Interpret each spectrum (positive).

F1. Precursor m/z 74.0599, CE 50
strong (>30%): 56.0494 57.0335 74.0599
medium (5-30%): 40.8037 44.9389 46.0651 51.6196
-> The ion is C3H8NO+. May be an in-source fragment. (p = 1.00). Eluted at 718 s.
Annotated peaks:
- 46.0651 C2H8N+ loss of CO
- 56.0494 C3H6N+ loss of H2O
- 57.0335 C3H5O+ loss of NH3
- 74.0599 C3H8NO+ precursor

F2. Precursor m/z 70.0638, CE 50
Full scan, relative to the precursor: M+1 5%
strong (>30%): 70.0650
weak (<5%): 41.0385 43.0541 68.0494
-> Ion formula probably C4H8N+. (p = 0.88). Eluted at 716 s.
Annotated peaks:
- 41.0385 C3H5+ loss of CH3N
- 43.0541 C3H7+ loss of HCN
- 70.0650 C4H8N+ precursor

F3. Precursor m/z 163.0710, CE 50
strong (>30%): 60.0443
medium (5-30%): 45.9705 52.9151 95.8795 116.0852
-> Ion C5H11N2O4+, likely [M+H]+ of C5H10N2O4; structure open. (p = 0.72). Eluted at 714 s.
Annotated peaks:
- 60.0443 C2H6NO+
Chance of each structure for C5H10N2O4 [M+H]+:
- Glycyl-serine, NCC(=O)NC(CO)C(=O)O: 6%
- Serylglycine, NC(CO)C(=O)NCC(=O)O: 4%
- O=NN(CCCO)CC(=O)O (in silico): 4%
- something else: 86%

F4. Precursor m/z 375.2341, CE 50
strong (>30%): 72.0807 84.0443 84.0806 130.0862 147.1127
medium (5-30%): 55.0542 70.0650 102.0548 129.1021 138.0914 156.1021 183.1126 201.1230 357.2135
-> Ion C15H31N6O5+, likely [M+H]+ of C15H30N6O5; structure open. This scan alone may not settle the call. (p = 0.83) The spectrum may be mixed. Eluted at 720 s.
Annotated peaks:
- 55.0542 C4H7+
- 70.0650 C4H8N+
- 72.0807 C4H10N+
- 84.0443 C4H6NO+
- 84.0806 C5H10N+
- 102.0548 C4H8NO2+
- 129.1021 C6H13N2O+
- 130.0862 C6H12NO2+
- 138.0914 C8H12NO+
- 147.1127 C6H15N2O2+
- 156.1021 C8H14NO2+
- 183.1126 C9H15N2O2+
- 201.1230 C9H17N2O3+

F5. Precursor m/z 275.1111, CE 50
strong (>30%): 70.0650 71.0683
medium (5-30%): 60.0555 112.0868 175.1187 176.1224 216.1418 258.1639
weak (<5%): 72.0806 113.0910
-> [M+Na]+ of C11H16N4O3; probably Pro-His, O=C(O)C(Cc1cnc[nH]1)NC(=O)C1CCCN1 or a near isomer. Another ion of the same compound would help confirm this. (p = 0.73) The spectrum may be mixed. Eluted at 716 s.
Annotated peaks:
- 70.0650 C4H8N+
- 112.0868 C5H10N3+

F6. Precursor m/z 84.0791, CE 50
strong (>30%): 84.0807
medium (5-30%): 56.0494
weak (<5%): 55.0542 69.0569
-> Ion C5H10N+, likely [M+H]+ of C5H9N; structure open. (p = 0.87) The spectrum may be mixed. Eluted at 719 s.
Annotated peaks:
- 55.0542 C4H7+ loss of CH3N
- 56.0494 C3H6N+ loss of C2H4
- 84.0807 C5H10N+ precursor
Chance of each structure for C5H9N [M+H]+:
- Pentanenitrile, CCCCC#N: 11%
- 2-ethyl-3-methyl-2H-azirine, CCC1N=C1C: 5%
- 2-Methylbutyronitrile, CCC(C)C#N: 5%
- something else: 79%

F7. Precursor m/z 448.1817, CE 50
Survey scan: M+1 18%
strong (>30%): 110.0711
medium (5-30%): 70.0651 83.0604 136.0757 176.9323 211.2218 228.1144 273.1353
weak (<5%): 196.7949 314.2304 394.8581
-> [M+H]+ of C20H25N5O7; a weak lead is NC(Cc1cnc[nH]1)C(=O)NC(Cc1ccc(O)cc1)C(=O)NC(CCC(=O)O)C(=O)O or something close to it. Class: Polypeptides. (p = 0.67). Eluted at 715 s.
Annotated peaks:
- 70.0651 C4H8N+
- 83.0604 C4H7N2+
- 110.0711 C5H8N3+
- 136.0757 C8H10NO+
Chance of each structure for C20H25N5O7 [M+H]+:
- NC(Cc1cnc[nH]1)C(=O)NC(Cc1ccc(O)cc1)C(=O)NC(CCC(=O)O)C(=O)O: 67%
- something else: 33%

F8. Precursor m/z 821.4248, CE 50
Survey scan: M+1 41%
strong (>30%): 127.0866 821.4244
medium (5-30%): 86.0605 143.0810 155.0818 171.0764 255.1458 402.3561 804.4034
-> Small ions: 171.0764 C7H11N2O3+, 155.0818 C7H11N2O2+, 143.0810 C6H11N2O2+, 127.0866 C6H11N2O+. Eluted at 716 s.

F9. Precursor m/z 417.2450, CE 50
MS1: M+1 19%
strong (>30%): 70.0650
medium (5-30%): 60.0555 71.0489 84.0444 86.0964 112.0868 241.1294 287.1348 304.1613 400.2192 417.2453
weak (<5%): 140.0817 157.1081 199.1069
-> [M+H]+ of C17H32N6O6; a weak lead is Arg-Glu-Ile, CCC(C)C(NC(=O)C(CCC(=O)O)NC(=O)C(N)CCCN=C(N)N)C(=O)O or something close to it. Class: Polypeptides. (p = 0.52). Eluted at 717 s.
Annotated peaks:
- 70.0650 C4H8N+
- 71.0489 C4H7O+
- 84.0444 C4H6NO+
- 86.0964 C5H12N+
- 112.0868 C5H10N3+
- 140.0817 C6H10N3O+
- 199.1069 C9H15N2O3+
- 241.1294 C10H17N4O3+
- 287.1348 C11H19N4O5+
- 304.1613 C11H22N5O5+
- 400.2192 C17H30N5O6+ loss of NH3
- 417.2453 C17H33N6O6+ precursor
Chance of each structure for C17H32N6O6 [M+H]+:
- Arg-Glu-Ile, CCC(C)C(NC(=O)C(CCC(=O)O)NC(=O)C(N)CCCN=C(N)N)C(=O)O: 18%
- Arg-Glu-Leu, CC(C)CC(NC(=O)C(CCC(=O)O)NC(=O)C(N)CCCN=C(N)N)C(=O)O: 11%
- something else: 71%

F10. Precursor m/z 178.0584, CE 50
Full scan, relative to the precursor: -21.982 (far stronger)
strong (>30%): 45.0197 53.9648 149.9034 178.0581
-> The ion is C6H9N3NaO2+. Another ion of the same compound would help confirm this. Some main peaks are unassigned, so the spectrum may be mixed. Eluted at 715 s.

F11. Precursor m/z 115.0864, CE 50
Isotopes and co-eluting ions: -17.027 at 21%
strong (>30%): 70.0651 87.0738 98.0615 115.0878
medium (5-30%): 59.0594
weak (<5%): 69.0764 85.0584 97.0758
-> The ion is C5H11N2O+. Class: Carboxylic acids and derivatives. This scan alone may not settle the call. (p = 0.98). Eluted at 717 s.
Annotated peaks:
- 59.0594 C2H7N2+ loss of C3H4O
- 70.0651 C4H8N+ loss of CH3NO
- 115.0878 C5H11N2O+ precursor
Chance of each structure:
- 3-aminopiperidin-2-one, NC1CCCNC1=O as [M+H]+: 31%
- Ornithine, NCCCC(N)C(=O)O as [M+H-H2O]+: 25%
- prolinamide, NC(=O)C1CCCN1 as [M+H]+: 6%
- something else: 38%

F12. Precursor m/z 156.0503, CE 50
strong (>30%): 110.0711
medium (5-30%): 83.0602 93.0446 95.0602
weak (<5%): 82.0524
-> No annotation. The spectrum may be mixed. Eluted at 716 s.

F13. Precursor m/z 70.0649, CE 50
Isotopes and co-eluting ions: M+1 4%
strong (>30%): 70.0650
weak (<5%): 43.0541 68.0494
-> The ion is C4H8N+. (p = 0.99). Eluted at 718 s.
Annotated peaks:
- 43.0541 C3H7+ loss of HCN
- 70.0650 C4H8N+ precursor

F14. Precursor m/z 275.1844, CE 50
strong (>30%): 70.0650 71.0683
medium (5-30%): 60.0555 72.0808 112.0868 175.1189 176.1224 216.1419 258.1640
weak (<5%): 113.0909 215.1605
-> Small ions: 112.0868 C5H10N3+, 72.0808 C4H10N+, 70.0650 C4H8N+. Possible markers: 70.0650 (proline immonium). The spectrum may be mixed. Eluted at 714 s.

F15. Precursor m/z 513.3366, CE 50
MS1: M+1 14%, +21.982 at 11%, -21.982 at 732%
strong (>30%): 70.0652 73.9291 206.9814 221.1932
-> The ion is C22H46N6NaO6+. Another ion of the same compound would help confirm this. Some main peaks are unassigned, so the spectrum may be mixed. Eluted at 720 s.

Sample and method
Organism or sample type: Escherichia coli
Instrument: Thermo Orbitrap Exploris 240
Time: 4 h
Strain: clinical isolate
Dose: 4x MIC
Material: culture supernatant
Project: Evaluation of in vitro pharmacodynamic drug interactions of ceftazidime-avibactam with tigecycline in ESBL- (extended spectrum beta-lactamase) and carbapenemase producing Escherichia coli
